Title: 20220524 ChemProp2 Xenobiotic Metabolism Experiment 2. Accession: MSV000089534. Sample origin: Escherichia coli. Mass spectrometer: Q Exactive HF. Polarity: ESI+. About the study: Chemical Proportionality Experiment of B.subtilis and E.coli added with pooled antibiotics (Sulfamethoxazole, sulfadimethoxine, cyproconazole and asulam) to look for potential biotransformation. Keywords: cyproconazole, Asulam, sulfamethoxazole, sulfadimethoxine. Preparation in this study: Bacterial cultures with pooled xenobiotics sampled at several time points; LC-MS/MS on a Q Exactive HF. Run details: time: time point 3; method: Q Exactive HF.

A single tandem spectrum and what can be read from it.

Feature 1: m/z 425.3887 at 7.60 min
Mz = 425.389 ab = 10000 id = precursor / Mz = 303.332 ab = 928 / Mz = 288.743 ab = 364 / Mz = 236.211 ab = 303 / Mz = 209.832 ab = 352 / Mz = 105.070 ab = 3096 id = C8H9+ / Mz = 74.096 ab = 351 id = C4H12N+
Best ion formula, uncertain: C29H49N2+. Confidence 0.85.
Ranked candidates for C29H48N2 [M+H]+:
11% 1-(3-benzylnonadecan-4-yl)imidazole, CCCCCCCCCCCCCCCC(C(CC)Cc1ccccc1)n1ccnc1
4% 1-(4-benzylnonadecan-5-yl)imidazole, CCCCCCCCCCCCCCC(C(CCC)Cc1ccccc1)n1ccnc1
3% 1-(3-benzyl-2-methyloctadecan-4-yl)imidazole, CCCCCCCCCCCCCCC(C(Cc1ccccc1)C(C)C)n1ccnc1
3% 1-(5-benzylnonadecan-6-yl)imidazole, CCCCCCCCCCCCCC(C(CCCC)Cc1ccccc1)n1ccnc1
3% 1-(10-benzylnonadecan-9-yl)imidazole, CCCCCCCCCC(Cc1ccccc1)C(CCCCCCCC)n1ccnc1
76% not listed
